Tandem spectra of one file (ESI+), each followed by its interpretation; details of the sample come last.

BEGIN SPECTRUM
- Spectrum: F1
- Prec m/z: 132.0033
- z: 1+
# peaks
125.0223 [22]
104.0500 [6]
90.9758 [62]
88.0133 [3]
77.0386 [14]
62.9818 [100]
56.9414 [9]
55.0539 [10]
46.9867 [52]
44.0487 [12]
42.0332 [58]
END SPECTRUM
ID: Reads as inorganic or metal-containing ion. (p = 0.80). Eluted at 3.7 min.

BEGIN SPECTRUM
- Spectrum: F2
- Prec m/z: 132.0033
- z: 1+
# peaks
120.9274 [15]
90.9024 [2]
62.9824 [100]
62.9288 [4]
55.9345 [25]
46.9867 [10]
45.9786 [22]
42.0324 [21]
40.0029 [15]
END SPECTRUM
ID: Reads as inorganic or metal-containing ion. (p = 0.80). Eluted at 3.7 min.

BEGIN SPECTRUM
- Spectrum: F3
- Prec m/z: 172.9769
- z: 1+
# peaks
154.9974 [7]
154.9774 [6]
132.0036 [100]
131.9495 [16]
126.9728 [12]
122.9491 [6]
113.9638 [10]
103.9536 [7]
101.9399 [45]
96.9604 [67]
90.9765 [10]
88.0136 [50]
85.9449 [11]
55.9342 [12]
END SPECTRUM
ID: Reads as inorganic or metal-containing ion. (p = 0.80). Eluted at 3.7 min.

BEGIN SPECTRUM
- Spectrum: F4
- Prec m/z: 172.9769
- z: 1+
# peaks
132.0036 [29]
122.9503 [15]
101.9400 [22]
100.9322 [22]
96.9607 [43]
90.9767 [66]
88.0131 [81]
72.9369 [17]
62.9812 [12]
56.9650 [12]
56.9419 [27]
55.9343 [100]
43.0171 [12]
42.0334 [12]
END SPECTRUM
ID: Reads as inorganic or metal-containing ion. (p = 0.80). Eluted at 3.7 min.

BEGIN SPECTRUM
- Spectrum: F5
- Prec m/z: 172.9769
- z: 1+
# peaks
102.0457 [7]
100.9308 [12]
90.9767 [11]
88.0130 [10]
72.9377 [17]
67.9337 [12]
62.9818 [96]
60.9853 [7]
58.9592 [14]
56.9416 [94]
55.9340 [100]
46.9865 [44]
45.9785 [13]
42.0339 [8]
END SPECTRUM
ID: Reads as inorganic or metal-containing ion. (p = 0.80). Eluted at 3.7 min.

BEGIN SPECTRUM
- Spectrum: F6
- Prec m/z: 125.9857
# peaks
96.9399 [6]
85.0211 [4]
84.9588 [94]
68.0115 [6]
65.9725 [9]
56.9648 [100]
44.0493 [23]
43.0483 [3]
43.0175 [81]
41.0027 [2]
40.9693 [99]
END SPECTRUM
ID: Likely calcium adduct ion: CaC3H4NO2+. (p = 0.72). Eluted at 3.7 min.

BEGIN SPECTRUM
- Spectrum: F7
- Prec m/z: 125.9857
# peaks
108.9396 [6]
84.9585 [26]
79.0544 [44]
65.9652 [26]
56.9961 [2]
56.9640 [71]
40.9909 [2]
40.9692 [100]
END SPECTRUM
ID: Reads as inorganic or metal-containing ion. (p = 0.80). Eluted at 3.7 min.

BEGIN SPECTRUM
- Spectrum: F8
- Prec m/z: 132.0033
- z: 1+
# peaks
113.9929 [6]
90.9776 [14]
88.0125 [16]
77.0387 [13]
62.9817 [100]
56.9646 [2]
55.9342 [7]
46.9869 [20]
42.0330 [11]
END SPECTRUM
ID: Reads as inorganic or metal-containing ion. (p = 0.80). Eluted at 3.7 min.

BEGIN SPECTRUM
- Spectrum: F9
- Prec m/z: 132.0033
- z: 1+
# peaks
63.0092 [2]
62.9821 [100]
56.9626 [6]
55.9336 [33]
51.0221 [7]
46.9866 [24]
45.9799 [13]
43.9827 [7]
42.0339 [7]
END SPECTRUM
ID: Reads as inorganic or metal-containing ion. (p = 0.80). Eluted at 3.7 min.

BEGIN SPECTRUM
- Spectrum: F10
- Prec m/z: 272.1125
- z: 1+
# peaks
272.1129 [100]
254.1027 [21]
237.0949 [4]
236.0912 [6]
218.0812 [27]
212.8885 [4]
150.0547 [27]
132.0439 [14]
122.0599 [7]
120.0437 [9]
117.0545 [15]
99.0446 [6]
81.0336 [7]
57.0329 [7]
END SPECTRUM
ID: Tentatively O=C(O)c1ccccc1NCC(O)C(O)C(O)CO (C12H17NO6, [M+H]+). (p = 0.68). Eluted at 3.7 min.
Assigned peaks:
  57.0329 C3H5O+
  81.0336 C5H5O+
  99.0446 C5H7O2+
  117.0545 C5H9O3+
  120.0437 C7H6NO+
  122.0599 C7H8NO+
  132.0439 C8H6NO+
  150.0547 C8H8NO2+
  218.0812 C12H12NO3+ (loss of 3 H2O)
  236.0912 C12H14NO4+ (loss of 2 H2O)
  254.1027 C12H16NO5+ (loss of H2O)
  272.1129 C12H18NO6+ precursor
Possible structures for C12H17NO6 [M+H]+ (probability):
  O=C(O)c1ccccc1NCC(O)C(O)C(O)CO: 0.68
  something else: 0.32

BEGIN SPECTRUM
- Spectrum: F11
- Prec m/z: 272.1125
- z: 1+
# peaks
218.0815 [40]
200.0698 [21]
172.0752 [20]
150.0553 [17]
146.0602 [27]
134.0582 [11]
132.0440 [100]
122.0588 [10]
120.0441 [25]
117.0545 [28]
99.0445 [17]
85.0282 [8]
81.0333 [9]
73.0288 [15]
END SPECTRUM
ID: Likely O=C(O)c1ccccc1NCC(O)C(O)C(O)CO (C12H17NO6, [M+H]+). (p = 0.72). Eluted at 3.7 min.
Assigned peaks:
  73.0288 C3H5O2+
  81.0333 C5H5O+
  85.0282 C4H5O2+
  99.0445 C5H7O2+
  117.0545 C5H9O3+
  120.0441 C7H6NO+
  122.0588 C7H8NO+
  132.0440 C8H6NO+
  146.0602 C9H8NO+
  150.0553 C8H8NO2+ from *CNc1ccccc1C(=O)O
  172.0752 C11H10NO+
  200.0698 C12H10NO2+ (loss of H8O4)
  218.0815 C12H12NO3+ (loss of 3 H2O)
Possible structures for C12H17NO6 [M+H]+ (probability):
  O=C(O)c1ccccc1NCC(O)C(O)C(O)CO: 0.72
  something else: 0.28

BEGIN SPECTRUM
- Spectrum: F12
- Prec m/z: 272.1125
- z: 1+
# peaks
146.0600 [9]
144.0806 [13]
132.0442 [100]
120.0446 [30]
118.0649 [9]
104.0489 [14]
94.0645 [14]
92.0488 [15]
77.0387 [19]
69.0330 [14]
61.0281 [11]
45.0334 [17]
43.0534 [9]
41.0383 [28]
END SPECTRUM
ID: Likely O=C(O)c1ccccc1NCC(O)C(O)C(O)CO (C12H17NO6, [M+H]+). Class: Benzene and substituted derivatives. (p = 0.71). Eluted at 3.7 min.
Assigned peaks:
  41.0383 C3H5+
  43.0534 C3H7+
  45.0334 C2H5O+
  61.0281 C2H5O2+
  69.0330 C4H5O+
  77.0387 C6H5+ phenyl
  92.0488 C6H6N+
  94.0645 C6H8N+
  104.0489 C7H6N+
  118.0649 C8H8N+
  120.0446 C7H6NO+
  132.0442 C8H6NO+
  144.0806 C10H10N+
  146.0600 C9H8NO+
Possible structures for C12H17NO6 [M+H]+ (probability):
  O=C(O)c1ccccc1NCC(O)C(O)C(O)CO: 0.71
  something else: 0.29

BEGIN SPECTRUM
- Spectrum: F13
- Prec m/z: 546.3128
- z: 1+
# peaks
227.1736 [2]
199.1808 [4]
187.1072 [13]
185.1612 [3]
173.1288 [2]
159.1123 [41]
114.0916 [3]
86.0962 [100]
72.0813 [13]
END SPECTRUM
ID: Tentative composition C24H44N5O9+. (p = 0.59). Eluted at 3.7 min.
Assigned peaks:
  72.0813 C4H10N+
  86.0962 C5H12N+
  159.1123 C7H15N2O2+
  187.1072 C8H15N2O3+
Possible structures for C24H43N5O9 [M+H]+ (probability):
  CCC(C)C(NC(=O)C(CC(C)C)NC(=O)C(CC(=O)O)NC(=O)C(NC(=O)C(N)CO)C(C)C)C(=O)O: 0.09
  CCC(C)C(NC(=O)C(NC(=O)C(CO)NC(=O)C(N)CC(C)C)C(C)C)C(=O)NC(CC(=O)O)C(=O)O (in silico): 0.08
  something else: 0.83

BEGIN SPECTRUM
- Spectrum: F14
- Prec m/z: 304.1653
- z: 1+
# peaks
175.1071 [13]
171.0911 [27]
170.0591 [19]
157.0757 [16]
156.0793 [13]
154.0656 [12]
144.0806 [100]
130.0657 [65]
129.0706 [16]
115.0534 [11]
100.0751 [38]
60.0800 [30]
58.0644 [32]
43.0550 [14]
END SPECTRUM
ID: Ion formula C16H22N3O3+; adduct and structure open. A better scan would help confirm this. (p = 0.97). Eluted at 3.8 min.
Assigned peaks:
  43.0550 C3H7+
  58.0644 C3H8N+
  60.0800 C3H10N+
  100.0751 C5H10NO+
  115.0534 C9H7+
  130.0657 C9H8N+
  144.0806 C10H10N+
  154.0656 C11H8N+
  157.0757 C10H9N2+
  170.0591 C11H8NO+
  171.0911 C11H11N2+
  175.1071 C7H15N2O3+
Possible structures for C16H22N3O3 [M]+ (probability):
  C[N+](C)(C)CC(=O)NC(Cc1c[nH]c2ccccc12)C(=O)O (in silico): 0.20
  something else: 0.80

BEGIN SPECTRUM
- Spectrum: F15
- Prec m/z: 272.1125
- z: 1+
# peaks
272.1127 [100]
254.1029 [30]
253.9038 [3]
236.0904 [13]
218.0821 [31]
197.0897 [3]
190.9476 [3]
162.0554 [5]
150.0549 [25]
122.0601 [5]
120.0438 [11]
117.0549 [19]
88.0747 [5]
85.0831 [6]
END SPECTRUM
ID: Ion formula C12H18NO6+; adduct and structure open. (p = 1.00). Eluted at 3.8 min.
Assigned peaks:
  88.0747 C4H10NO+
  117.0549 C5H9O3+
  120.0438 C7H6NO+
  122.0601 C7H8NO+
  150.0549 C8H8NO2+
  162.0554 C9H8NO2+
  236.0904 C12H14NO4+ (loss of 2 H2O)
  254.1029 C12H16NO5+ (loss of H2O)
  272.1127 C12H18NO6+ precursor

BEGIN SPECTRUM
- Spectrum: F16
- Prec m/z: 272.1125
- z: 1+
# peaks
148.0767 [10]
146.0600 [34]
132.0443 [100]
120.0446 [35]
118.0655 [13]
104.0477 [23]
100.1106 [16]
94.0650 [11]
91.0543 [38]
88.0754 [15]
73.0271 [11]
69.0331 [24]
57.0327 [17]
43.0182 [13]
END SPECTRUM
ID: C12H18NO6+; most likely C12H17NO6 as [M+H]+. No structure assigned. A better scan would help confirm this. (p = 0.79). Eluted at 3.8 min.
Assigned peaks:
  43.0182 C2H3O+
  57.0327 C3H5O+
  69.0331 C4H5O+
  88.0754 C4H10NO+
  91.0543 C7H7+
  94.0650 C6H8N+
  118.0655 C8H8N+
  120.0446 C7H6NO+
  132.0443 C8H6NO+
  146.0600 C9H8NO+
Possible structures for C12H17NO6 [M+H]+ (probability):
  O=C(O)c1ccccc1NCC(O)C(O)C(O)CO: 0.32
  something else: 0.68

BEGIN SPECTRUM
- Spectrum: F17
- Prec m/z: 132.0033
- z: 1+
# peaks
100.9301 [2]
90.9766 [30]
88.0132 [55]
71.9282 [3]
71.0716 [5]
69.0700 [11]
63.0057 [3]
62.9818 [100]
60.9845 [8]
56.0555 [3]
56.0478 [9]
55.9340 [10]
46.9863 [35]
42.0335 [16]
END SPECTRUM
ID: Reads as inorganic or metal-containing ion. (p = 0.80). Eluted at 3.8 min.

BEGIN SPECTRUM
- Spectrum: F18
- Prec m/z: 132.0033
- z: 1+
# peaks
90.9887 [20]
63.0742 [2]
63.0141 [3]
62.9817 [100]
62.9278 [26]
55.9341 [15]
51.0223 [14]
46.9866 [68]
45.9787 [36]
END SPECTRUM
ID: Reads as inorganic or metal-containing ion. (p = 0.80). Eluted at 3.8 min.

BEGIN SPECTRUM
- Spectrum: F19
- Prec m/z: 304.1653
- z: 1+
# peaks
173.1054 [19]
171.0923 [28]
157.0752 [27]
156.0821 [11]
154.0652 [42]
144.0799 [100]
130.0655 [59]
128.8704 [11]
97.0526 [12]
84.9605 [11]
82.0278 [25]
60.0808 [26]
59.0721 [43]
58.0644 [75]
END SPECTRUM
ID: Ion formula C16H22N3O3+; adduct and structure open. A better scan would help confirm this. (p = 0.97). Eluted at 3.8 min.
Assigned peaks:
  58.0644 C3H8N+
  60.0808 C3H10N+
  82.0278 C4H4NO+
  130.0655 C9H8N+
  144.0799 C10H10N+
  154.0652 C11H8N+
  157.0752 C10H9N2+
  171.0923 C11H11N2+
Possible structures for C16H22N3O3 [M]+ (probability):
  C[N+](C)(C)CC(=O)NC(Cc1c[nH]c2ccccc12)C(=O)O (in silico): 0.20
  something else: 0.80

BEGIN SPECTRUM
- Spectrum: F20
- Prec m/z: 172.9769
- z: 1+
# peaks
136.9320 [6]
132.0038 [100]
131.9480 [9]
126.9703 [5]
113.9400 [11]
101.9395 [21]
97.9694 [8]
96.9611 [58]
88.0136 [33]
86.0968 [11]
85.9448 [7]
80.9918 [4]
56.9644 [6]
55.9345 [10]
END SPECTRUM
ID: Reads as inorganic or metal-containing ion. (p = 0.80). Eluted at 3.8 min.

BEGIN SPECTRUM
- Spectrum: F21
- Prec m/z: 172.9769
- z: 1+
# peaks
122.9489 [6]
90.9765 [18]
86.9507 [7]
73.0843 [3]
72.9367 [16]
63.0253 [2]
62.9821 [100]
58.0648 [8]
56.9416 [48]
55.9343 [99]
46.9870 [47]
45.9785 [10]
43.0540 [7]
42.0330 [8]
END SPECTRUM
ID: Reads as inorganic or metal-containing ion. (p = 0.80). Eluted at 3.8 min.

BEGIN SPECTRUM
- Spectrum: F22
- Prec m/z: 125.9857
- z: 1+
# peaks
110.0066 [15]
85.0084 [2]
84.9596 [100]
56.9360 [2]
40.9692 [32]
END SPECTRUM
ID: Reads as inorganic or metal-containing ion. (p = 0.80). Eluted at 3.8 min.

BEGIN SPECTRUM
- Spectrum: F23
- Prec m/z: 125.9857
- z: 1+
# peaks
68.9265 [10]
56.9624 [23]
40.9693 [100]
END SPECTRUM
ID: Reads as inorganic or metal-containing ion. A better scan would help confirm this. (p = 0.60). Eluted at 3.8 min.

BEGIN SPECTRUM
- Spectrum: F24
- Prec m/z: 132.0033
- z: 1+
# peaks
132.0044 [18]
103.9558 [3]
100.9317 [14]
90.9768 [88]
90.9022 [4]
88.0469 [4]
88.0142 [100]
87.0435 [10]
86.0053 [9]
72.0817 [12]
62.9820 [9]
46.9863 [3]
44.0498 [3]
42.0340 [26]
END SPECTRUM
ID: Reads as inorganic or metal-containing ion. A better scan would help confirm this. (p = 0.78). Eluted at 3.8 min.

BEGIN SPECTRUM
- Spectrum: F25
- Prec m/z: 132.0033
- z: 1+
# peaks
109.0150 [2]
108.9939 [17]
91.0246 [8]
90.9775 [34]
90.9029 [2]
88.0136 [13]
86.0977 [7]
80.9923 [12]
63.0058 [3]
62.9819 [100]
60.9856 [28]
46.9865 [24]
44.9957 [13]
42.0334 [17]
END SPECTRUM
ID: Reads as inorganic or metal-containing ion. (p = 0.80). Eluted at 3.8 min.

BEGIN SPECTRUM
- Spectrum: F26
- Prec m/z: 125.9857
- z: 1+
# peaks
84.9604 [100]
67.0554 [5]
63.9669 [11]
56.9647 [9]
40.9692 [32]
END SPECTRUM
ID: Reads as inorganic or metal-containing ion. (p = 0.80). Eluted at 3.8 min.

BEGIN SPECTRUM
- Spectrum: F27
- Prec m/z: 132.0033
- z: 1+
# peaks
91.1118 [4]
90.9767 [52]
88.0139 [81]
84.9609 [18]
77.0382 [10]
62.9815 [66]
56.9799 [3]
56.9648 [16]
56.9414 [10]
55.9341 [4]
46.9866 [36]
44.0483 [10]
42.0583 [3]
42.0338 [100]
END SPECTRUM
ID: Reads as inorganic or metal-containing ion. (p = 0.80). Eluted at 3.8 min.

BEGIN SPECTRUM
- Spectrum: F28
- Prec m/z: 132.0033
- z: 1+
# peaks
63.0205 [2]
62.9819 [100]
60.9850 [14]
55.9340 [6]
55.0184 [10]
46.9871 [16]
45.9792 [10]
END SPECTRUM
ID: Reads as inorganic or metal-containing ion. (p = 0.80). Eluted at 3.8 min.

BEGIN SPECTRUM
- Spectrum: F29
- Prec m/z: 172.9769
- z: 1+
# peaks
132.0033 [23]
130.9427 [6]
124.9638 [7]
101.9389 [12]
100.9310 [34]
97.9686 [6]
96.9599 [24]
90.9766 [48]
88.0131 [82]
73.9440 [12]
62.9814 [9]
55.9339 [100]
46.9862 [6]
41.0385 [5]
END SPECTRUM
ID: Reads as inorganic or metal-containing ion. (p = 0.80). Eluted at 3.9 min.

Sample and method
Sample origin: Aspergillus section Flavi
Acquired on: Agilent Quadrupole Time-of-Flight LC/MS
Extract: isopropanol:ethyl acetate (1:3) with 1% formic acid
Time: 7 days
Material: agar culture plugs
Medium: Czapek yeast agar (CYA)
Data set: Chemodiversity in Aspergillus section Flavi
